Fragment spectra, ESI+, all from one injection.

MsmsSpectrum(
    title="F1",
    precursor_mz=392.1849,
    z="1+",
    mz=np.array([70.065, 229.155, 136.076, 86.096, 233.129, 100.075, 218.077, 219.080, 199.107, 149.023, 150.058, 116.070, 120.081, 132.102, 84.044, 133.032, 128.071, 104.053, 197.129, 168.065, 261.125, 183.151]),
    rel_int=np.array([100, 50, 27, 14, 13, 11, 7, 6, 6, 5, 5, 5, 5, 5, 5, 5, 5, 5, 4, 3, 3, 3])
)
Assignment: Ranked ion formulas (unconfirmed): C16H30N3O6S+ 0.52. The first would be C16H29N3O6S as [M+H]+. Under C16H30N3O6S+: fragments: 233.129 C13H17N2O2+, 229.155 C11H21N2O3+, 219.080 C8H15N2O3S+, 218.077 C7H12N3O5+, 150.058 C5H12NO2S+, 149.023 C8H5O3+, 136.076 C8H10NO+, 133.032 C5H9O2S+, 132.102 C6H14NO2+, 128.071 C6H10NO2+, 120.081 C8H10N+, 116.070 C5H10NO2+, 104.053 C4H10NS+, 100.075 C5H10NO+, 86.096 C5H12N+, 84.044 C4H6NO+, 70.065 C4H8N+. RT 222 s.

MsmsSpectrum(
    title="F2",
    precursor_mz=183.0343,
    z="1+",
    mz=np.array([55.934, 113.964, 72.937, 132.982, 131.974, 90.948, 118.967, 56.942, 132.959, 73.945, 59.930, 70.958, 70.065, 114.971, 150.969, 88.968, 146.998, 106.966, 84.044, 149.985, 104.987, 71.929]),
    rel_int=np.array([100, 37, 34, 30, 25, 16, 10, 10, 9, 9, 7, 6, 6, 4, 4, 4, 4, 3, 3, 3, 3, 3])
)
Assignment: Reads as inorganic or metal-containing ion. Estimated probability 0.80. RT 222 s.

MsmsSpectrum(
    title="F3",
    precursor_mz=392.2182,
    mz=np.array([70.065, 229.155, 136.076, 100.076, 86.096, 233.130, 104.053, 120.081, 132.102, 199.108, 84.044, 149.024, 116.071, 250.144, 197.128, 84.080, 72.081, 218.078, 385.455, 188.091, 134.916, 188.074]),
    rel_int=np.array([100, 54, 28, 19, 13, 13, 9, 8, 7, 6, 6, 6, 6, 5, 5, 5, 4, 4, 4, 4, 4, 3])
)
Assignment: [M+H]+ of C20H29N3O5; a weak lead is Tyr-Pro-Ile, CCC(C)C(NC(=O)C1CCCN1C(=O)C(N)Cc1ccc(O)cc1)C(=O)O or something close to it. Estimated probability 0.52. RT 223 s.
Assigned peaks: 70.065 = C4H8N+; 72.081 = C4H10N+; 84.044 = C4H6NO+; 84.080 = C5H10N+; 86.096 = C5H12N+; 100.076 = C5H10NO+; 116.071 = C5H10NO2+; 120.081 = C8H10N+; 132.102 = C6H14NO2+; 136.076 = C8H10NO+; 149.024 = C8H5O3+; 197.128 = C10H17N2O2+; 199.108 = C9H15N2O3+; 229.155 = C11H21N2O3+; 250.144 = C14H20NO3+
Structure candidates for C20H29N3O5 [M+H]+, most likely first: Tyr-Pro-Ile, CCC(C)C(NC(=O)C1CCCN1C(=O)C(N)Cc1ccc(O)cc1)C(=O)O 0.18; Tyr-Pro-Leu, CC(C)CC(NC(=O)C1CCCN1C(=O)C(N)Cc1ccc(O)cc1)C(=O)O 0.18; other 0.64

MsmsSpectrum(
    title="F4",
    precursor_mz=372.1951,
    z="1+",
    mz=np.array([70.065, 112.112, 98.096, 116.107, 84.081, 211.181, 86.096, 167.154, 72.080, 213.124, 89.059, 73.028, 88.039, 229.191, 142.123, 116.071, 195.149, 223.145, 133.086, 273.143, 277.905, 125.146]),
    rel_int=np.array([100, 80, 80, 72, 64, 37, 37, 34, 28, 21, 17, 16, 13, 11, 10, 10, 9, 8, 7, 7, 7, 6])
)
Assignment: Tentative composition C17H30N3O4S+. Estimated probability 0.68. RT 224 s.
Assigned peaks: 70.065 = C4H8N+; 72.080 = C4H10N+; 73.028 = C3H5O2+; 84.081 = C5H10N+; 86.096 = C5H12N+; 88.039 = C3H6NO2+; 98.096 = C6H12N+; 112.112 = C7H14N+; 116.071 = C5H10NO2+; 116.107 = C6H14NO+; 142.123 = C8H16NO+; 167.154 = C10H19N2+; 195.149 = C11H19N2O+; 211.181 = C12H23N2O+; 223.145 = C12H19N2O2+; 229.191 = C12H25N2O2+

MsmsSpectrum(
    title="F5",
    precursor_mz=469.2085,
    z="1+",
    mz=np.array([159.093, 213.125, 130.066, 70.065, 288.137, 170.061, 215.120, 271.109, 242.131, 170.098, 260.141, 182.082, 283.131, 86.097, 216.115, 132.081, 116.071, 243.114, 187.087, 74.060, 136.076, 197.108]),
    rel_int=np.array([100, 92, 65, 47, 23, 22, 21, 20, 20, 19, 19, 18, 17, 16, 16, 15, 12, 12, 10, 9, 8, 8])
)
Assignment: Ion formula C24H29N4O6+; adduct and structure open. Estimated probability 0.99. RT 225 s.
Assigned peaks: 70.065 = C4H8N+; 74.060 = C3H8NO+; 86.097 = C5H12N+; 116.071 = C5H10NO2+; 130.066 = C9H8N+; 132.081 = C9H10N+; 136.076 = C8H10NO+; 187.087 = C11H11N2O+; 213.125 = C13H15N3+•; 216.115 = C14H16O2+•; 260.141 = C16H20O3+•; 271.109 = C18H13N3+•; 283.131 = C16H17N3O2+•

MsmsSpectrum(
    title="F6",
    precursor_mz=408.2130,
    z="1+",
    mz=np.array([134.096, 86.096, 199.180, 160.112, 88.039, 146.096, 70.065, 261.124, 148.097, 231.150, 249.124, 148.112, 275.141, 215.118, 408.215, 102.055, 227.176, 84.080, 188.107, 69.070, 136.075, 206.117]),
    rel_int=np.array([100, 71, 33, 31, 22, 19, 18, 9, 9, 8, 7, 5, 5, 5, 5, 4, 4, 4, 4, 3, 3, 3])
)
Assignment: C20H30N3O6+; most likely C20H29N3O6 as [M+H]+. No structure assigned. A better scan would help confirm this. Estimated probability 0.78. RT 226 s.
Assigned peaks: 70.065 = C4H8N+; 86.096 = C5H12N+; 88.039 = C3H6NO2+; 102.055 = C4H8NO2+; 134.096 = C9H12N+; 146.096 = C10H12N+; 148.097 = C6H14NO3+; 148.112 = C10H14N+; 160.112 = C11H14N+; 199.180 = C11H23N2O+; 215.118 = C13H15N2O+; 227.176 = C12H23N2O2+; 231.150 = C14H19N2O+; 249.124 = C13H17N2O3+; 261.124 = C14H17N2O3+; 408.215 = C20H30N3O6+ precursor
Structure candidates for C20H29N3O6 [M+H]+, most likely first: CC(C)CC(NC(=O)CCC(NC(=O)C(N)Cc1ccccc1)C(=O)O)C(=O)O (in silico) 0.12; other 0.88

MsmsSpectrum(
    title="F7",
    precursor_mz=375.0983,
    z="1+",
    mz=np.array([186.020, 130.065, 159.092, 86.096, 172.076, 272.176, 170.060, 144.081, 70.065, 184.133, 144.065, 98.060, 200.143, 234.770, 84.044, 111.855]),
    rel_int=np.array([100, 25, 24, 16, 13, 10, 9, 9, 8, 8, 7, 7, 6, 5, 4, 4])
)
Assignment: By mass alone: 159.092 C10H11N2+, 144.081 C10H10N+, 144.065 C6H10NO3+, 130.065 C9H8N+, 98.060 C5H8NO+, 86.096 C5H12N+, 70.065 C4H8N+. Commonly read as 159.092 (tryptophan immonium), 130.065 (indole methylene), 86.096 (leucine or isoleucine immonium), though other structures fit. Ranked ion formulas (unconfirmed): C16H20N2NaO5S+ 0.13. RT 226 s.

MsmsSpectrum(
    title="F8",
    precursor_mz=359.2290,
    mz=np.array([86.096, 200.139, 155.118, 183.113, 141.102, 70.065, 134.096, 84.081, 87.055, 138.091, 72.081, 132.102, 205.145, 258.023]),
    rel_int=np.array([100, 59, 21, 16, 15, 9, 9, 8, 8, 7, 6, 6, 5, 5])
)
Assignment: [M+H]+ of C16H30N4O5; a weak lead is Asn-Leu-Ile, CCC(C)C(NC(=O)C(CC(C)C)NC(=O)C(N)CC(N)=O)C(=O)O or something close to it. Estimated probability 0.52. RT 228 s.
Assigned peaks: 70.065 = C4H8N+; 72.081 = C4H10N+; 84.081 = C5H10N+; 86.096 = C5H12N+; 87.055 = C3H7N2O+; 132.102 = C6H14NO2+; 134.096 = C9H12N+; 138.091 = C8H12NO+; 141.102 = C7H13N2O+; 155.118 = C8H15N2O+; 183.113 = C9H15N2O2+; 200.139 = C9H18N3O2+

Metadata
Sample origin: Amycolatopsis japonicum
MS platform: Orbitrap ID-X
Preparation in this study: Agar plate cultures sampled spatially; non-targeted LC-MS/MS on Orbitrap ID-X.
Setting: agar plate
Genotype: EDDS gene deletion mutant
Title: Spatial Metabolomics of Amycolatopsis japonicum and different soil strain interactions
